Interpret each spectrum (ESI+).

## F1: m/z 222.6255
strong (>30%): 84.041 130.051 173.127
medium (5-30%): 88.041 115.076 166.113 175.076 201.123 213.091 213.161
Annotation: No confident match or formula. RT = 1.3 min

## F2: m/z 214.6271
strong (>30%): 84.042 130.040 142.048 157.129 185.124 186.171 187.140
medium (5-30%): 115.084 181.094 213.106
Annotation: No confident match or formula. RT = 1.4 min

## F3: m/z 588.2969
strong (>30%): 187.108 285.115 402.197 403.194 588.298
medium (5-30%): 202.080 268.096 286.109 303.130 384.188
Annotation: Tentative composition C24H42N7O10+. RT = 1.4 min.
Assigned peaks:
m/z 588.298 C24H42N7O10+ (precursor)
m/z 187.108 C8H15N2O3+

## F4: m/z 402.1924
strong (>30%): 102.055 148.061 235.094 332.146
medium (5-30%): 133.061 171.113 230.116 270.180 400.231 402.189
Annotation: Fragments with one fitting formula: 102.055 C4H8NO2+. RT = 1.4 min

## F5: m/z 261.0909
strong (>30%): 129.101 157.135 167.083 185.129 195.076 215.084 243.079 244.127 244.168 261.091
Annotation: Tentative composition C10H17N2O4S+. A better scan would help confirm this. RT = 1.4 min.
Assigned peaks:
m/z 261.091 C10H17N2O4S+ (precursor)
m/z 243.079 C10H15N2O3S+ (H2O lost)
m/z 215.084 C9H15N2O2S+ (CH2O2 lost)
m/z 195.076 C9H11N2O3+ (CH6OS lost)
m/z 185.129 C9H17N2O2+ (CO2S lost)
m/z 157.135 C8H17N2O+ (C2O3S lost)
m/z 129.101 C6H13N2O+ (C4H4O3S lost)

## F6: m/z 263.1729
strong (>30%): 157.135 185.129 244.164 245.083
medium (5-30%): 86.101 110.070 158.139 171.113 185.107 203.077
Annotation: Fragments with one fitting formula: 157.135 C8H17N2O+. RT = 1.5 min

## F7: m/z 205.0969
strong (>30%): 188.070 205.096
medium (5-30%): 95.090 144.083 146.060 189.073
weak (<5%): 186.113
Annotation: Likely Tryptophan, NC(Cc1c[nH]c2ccccc12)C(=O)O (C11H12N2O2, [M+H]+). A better scan would help confirm this. RT = 1.5 min.
Assigned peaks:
m/z 205.096 C11H13N2O2+ (precursor)
m/z 188.070 C11H10NO2+ (NH3 lost)
m/z 146.060 C9H8NO+ (C2H5NO lost)
Ranked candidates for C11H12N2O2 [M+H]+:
0.72 Tryptophan, NC(Cc1c[nH]c2ccccc12)C(=O)O
0.28 something else

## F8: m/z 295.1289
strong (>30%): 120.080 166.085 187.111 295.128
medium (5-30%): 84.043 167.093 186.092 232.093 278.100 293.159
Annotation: Likely Glutamylphenylalanine, NC(CCC(=O)NC(Cc1ccccc1)C(=O)O)C(=O)O (C14H18N2O5, [M+H]+). Likely class: Carboxylic acids and derivatives. RT = 1.5 min.
Assigned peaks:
m/z 295.128 C14H19N2O5+ (precursor)
m/z 278.100 C14H16NO5+ (NH3 lost)
m/z 187.111 C13H15O+ (CH4N2O4 lost)
m/z 186.092 C12H12NO+ (C2H7NO4 lost)
m/z 166.085 C9H12NO2+ (C5H7NO3 lost)
m/z 120.080 C8H10N+ phenylalanine immonium
m/z 84.043 C4H6NO+
Ranked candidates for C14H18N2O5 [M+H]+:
0.82 Glutamylphenylalanine, NC(CCC(=O)NC(Cc1ccccc1)C(=O)O)C(=O)O
0.18 something else

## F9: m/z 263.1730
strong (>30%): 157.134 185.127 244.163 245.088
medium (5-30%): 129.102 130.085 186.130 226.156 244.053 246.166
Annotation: Neutral losses: C6H6 to 185.127. RT = 1.5 min

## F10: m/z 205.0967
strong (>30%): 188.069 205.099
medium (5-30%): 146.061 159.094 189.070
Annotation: Likely Tryptophan, NC(Cc1c[nH]c2ccccc12)C(=O)O (C11H12N2O2, [M+H]+). RT = 1.5 min.
Assigned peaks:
m/z 205.099 C11H13N2O2+ (precursor)
m/z 188.069 C11H10NO2+ (NH3 lost)
m/z 146.061 C9H8NO+ (C2H5NO lost)
Ranked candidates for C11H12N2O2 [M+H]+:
0.81 Tryptophan, NC(Cc1c[nH]c2ccccc12)C(=O)O
0.19 something else

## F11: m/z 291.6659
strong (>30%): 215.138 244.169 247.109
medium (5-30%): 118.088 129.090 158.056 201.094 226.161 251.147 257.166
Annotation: No annotation. RT = 1.5 min

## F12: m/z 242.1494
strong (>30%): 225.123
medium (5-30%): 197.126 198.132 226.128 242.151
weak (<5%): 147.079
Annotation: [M+H]+ of C11H19N3O3; a weak lead is CC(C)CC1NC(=O)C(CCC(N)=O)NC1=O or something close to it. RT = 1.5 min.
Assigned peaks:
m/z 242.151 C11H20N3O3+ (precursor)
m/z 225.123 C11H17N2O3+ (NH3 lost)
m/z 197.126 C10H17N2O2+ (CH3NO lost)
Ranked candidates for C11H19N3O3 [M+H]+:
0.70 CC(C)CC1NC(=O)C(CCC(N)=O)NC1=O
0.30 something else

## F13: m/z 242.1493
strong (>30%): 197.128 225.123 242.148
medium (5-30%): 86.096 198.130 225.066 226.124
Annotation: [M+H]+ of C11H19N3O3; a weak lead is CC(C)CC1NC(=O)C(CCC(N)=O)NC1=O or something close to it. RT = 1.6 min.
Assigned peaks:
m/z 242.148 C11H20N3O3+ (precursor)
m/z 225.123 C11H17N2O3+ (NH3 lost)
m/z 197.128 C10H17N2O2+ (CH3NO lost)
m/z 86.096 C5H12N+ (C6H8N2O3 lost)
Ranked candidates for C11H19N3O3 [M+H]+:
0.70 CC(C)CC1NC(=O)C(CCC(N)=O)NC1=O
0.30 something else

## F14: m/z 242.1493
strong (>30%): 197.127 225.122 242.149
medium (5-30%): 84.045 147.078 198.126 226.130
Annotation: [M+H]+ of C11H19N3O3; a weak lead is CC(C)CC1NC(=O)C(CCC(N)=O)NC1=O or something close to it. Likely class: Carboxylic acids and derivatives. RT = 1.6 min.
Assigned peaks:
m/z 242.149 C11H20N3O3+ (precursor)
m/z 225.122 C11H17N2O3+ (NH3 lost)
m/z 197.127 C10H17N2O2+ (CH3NO lost)
m/z 84.045 C4H6NO+ (C7H14N2O2 lost)
Ranked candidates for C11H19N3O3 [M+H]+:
0.70 CC(C)CC1NC(=O)C(CCC(N)=O)NC1=O
0.30 something else

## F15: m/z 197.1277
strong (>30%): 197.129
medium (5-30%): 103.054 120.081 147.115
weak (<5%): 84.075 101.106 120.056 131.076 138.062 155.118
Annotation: The ion is C10H17N2O2+. A better scan would help confirm this. RT = 1.6 min.
Assigned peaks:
m/z 197.129 C10H17N2O2+ (precursor)
m/z 155.118 C8H15N2O+ (C2H2O lost)
m/z 120.081 C8H10N+ (C2H7NO2 lost)
m/z 103.054 C8H7+ (C2H10N2O2 lost)
m/z 101.106 C5H13N2+ (C5H4O2 lost)
Ranked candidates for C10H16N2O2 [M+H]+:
0.13 N-(2-oxoazepan-3-yl)but-2-enamide, CC=CC(=O)NC1CCCCNC1=O
0.87 something else

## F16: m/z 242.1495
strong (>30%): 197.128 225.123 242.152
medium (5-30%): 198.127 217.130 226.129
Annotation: [M+H]+ of C11H19N3O3; a weak lead is CC(C)CC1NC(=O)C(CCC(N)=O)NC1=O or something close to it. RT = 1.6 min.
Assigned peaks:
m/z 242.152 C11H20N3O3+ (precursor)
m/z 225.123 C11H17N2O3+ (NH3 lost)
m/z 197.128 C10H17N2O2+ (CH3NO lost)
Ranked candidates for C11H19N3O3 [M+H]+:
0.70 CC(C)CC1NC(=O)C(CCC(N)=O)NC1=O
0.30 something else

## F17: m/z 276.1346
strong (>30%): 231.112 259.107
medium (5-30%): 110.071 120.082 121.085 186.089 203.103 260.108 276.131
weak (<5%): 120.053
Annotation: [M+H]+ of C14H17N3O3; a weak lead is Cyclo(S-Phe-S-Gln), NC(=O)CCC1NC(=O)C(Cc2ccccc2)NC1=O or something close to it. RT = 1.6 min.
Assigned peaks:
m/z 276.131 C14H18N3O3+ (precursor)
m/z 259.107 C14H15N2O3+ (NH3 lost)
m/z 231.112 C13H15N2O2+ (CH3NO lost)
m/z 120.082 C8H10N+ (C6H8N2O3 lost)
m/z 110.071 C5H8N3+ (C9H10O3 lost)
Ranked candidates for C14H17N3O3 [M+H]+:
0.61 Cyclo(S-Phe-S-Gln), NC(=O)CCC1NC(=O)C(Cc2ccccc2)NC1=O
0.39 something else

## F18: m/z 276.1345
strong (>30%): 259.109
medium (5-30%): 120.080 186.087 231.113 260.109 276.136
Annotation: [M+H]+ of C14H17N3O3; a weak lead is Cyclo(S-Phe-S-Gln), NC(=O)CCC1NC(=O)C(Cc2ccccc2)NC1=O or something close to it. RT = 1.7 min.
Assigned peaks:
m/z 276.136 C14H18N3O3+ (precursor)
m/z 259.109 C14H15N2O3+ (NH3 lost)
m/z 231.113 C13H15N2O2+ (CH3NO lost)
m/z 186.087 C7H12N3O3+ (C7H6 lost)
m/z 120.080 C8H10N+ (C6H8N2O3 lost)
Ranked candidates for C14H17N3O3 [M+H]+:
0.63 Cyclo(S-Phe-S-Gln), NC(=O)CCC1NC(=O)C(Cc2ccccc2)NC1=O
0.37 something else

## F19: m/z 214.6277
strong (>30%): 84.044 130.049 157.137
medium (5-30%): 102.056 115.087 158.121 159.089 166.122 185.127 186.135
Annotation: Unassigned. RT = 1.7 min

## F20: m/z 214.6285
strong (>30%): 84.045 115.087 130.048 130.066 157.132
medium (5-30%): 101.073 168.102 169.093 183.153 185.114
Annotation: Not annotated. RT = 1.7 min

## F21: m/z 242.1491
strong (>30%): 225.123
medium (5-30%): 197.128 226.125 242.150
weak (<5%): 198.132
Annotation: Likely CC(C)CC1NC(=O)C(CCC(N)=O)NC1=O or a close isomer (C11H19N3O3, [M+H]+). Likely class: Carboxylic acids and derivatives. RT = 1.7 min.
Assigned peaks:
m/z 242.150 C11H20N3O3+ (precursor)
m/z 225.123 C11H17N2O3+ (NH3 lost)
m/z 197.128 C10H17N2O2+ (CH3NO lost)
Ranked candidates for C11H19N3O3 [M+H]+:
0.72 CC(C)CC1NC(=O)C(CCC(N)=O)NC1=O
0.28 something else

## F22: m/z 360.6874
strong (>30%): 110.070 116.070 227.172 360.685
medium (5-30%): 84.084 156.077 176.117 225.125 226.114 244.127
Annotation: Fragments with one fitting formula: 116.070 C5H10NO2+. RT = 1.8 min

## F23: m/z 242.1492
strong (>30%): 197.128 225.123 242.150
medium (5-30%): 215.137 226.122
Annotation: Likely CC(C)CC1NC(=O)C(CCC(N)=O)NC1=O or a close isomer (C11H19N3O3, [M+H]+). RT = 1.8 min.
Assigned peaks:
m/z 242.150 C11H20N3O3+ (precursor)
m/z 225.123 C11H17N2O3+ (NH3 lost)
m/z 215.137 C10H19N2O3+ (HCN lost)
m/z 197.128 C10H17N2O2+ (CH3NO lost)
Ranked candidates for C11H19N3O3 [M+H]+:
0.71 CC(C)CC1NC(=O)C(CCC(N)=O)NC1=O
0.29 something else

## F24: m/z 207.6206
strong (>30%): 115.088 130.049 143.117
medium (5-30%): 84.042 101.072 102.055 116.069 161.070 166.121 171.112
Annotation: Unassigned. RT = 1.8 min

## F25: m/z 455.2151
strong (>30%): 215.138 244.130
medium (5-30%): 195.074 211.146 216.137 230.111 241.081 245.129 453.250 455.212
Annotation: C20H31N4O8+; most likely C20H30N4O8 as [M+H]+. No structure assigned. RT = 1.9 min.
Assigned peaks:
m/z 455.212 C20H31N4O8+ (precursor)
m/z 241.081 C10H13N2O5+
m/z 230.111 C9H16N3O4+
m/z 216.137 C14H18NO+
m/z 215.138 C10H19N2O3+
Ranked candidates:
0.16 CC(C)C(NC(=O)C1CCCN1C(=O)C(CCC(=O)O)NC(=O)C1CCC(=O)N1)C(=O)O as [M+H]+ (in silico)
0.03 CC(C)C(NC(=O)C1CCCN1C(=O)C(CCC(=O)O)NC(=O)C(N)CCC(=O)O)C(=O)O as [M+H-H2O]+ (in silico)
0.81 something else

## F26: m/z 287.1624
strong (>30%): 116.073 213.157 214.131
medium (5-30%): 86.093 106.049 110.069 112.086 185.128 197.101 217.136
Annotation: Fragments with one fitting formula: 106.049 C3H8NO3+. RT = 2.3 min

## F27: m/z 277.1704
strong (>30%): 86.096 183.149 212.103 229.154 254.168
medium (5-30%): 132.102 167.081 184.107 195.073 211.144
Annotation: Fragments with one fitting formula: 86.096 C5H12N+. RT = 2.7 min

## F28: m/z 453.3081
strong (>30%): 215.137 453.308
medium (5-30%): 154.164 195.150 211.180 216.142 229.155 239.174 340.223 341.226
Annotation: Tentative composition C23H41N4O5+. A better scan would help confirm this. RT = 3.2 min.
Assigned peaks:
m/z 453.308 C23H41N4O5+ (precursor)
m/z 239.174 C13H23N2O2+
m/z 229.155 C11H21N2O3+
m/z 215.137 C10H19N2O3+
m/z 211.180 C12H23N2O+
m/z 195.150 C11H19N2O+

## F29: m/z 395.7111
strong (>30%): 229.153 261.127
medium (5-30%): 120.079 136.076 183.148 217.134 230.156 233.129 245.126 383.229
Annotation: No confident match or formula. RT = 3.4 min

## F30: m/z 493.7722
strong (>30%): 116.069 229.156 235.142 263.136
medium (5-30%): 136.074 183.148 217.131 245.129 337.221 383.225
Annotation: Fragments with one fitting formula: 116.069 C5H10NO2+. RT = 3.6 min

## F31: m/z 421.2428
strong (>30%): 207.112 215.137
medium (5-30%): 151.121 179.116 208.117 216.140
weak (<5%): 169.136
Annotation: C21H33N4O5+; most likely C21H32N4O5 as [M+H]+. No structure assigned. RT = 3.7 min.
Assigned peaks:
m/z 215.137 C10H19N2O3+
m/z 207.112 C11H15N2O2+
m/z 179.116 C10H15N2O+
m/z 151.121 C9H15N2+

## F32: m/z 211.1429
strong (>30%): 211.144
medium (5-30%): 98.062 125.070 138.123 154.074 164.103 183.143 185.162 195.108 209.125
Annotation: Tentative composition C11H19N2O2+. RT = 3.7 min

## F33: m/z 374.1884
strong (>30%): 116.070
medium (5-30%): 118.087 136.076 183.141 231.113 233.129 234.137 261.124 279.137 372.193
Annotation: Formula candidates: C20H28N3O2S+ (score 0.13, explains 88%). Fragments with one fitting formula: 118.087 C5H12NO2+, 116.070 C5H10NO2+. RT = 3.7 min

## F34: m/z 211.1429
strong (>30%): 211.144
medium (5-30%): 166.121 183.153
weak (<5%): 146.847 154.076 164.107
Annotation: Tentative composition C11H19N2O2+. RT = 3.8 min

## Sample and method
Species: Staphylococcus epidermidis
MS platform: maXis
Sample metadata: extract: methanol; setting: healthy human skin isolate; material: bacterial culture supernatant extract; medium: Tryptic Soy Broth
Study: Staphylococcus healthy skin isolates
MassIVE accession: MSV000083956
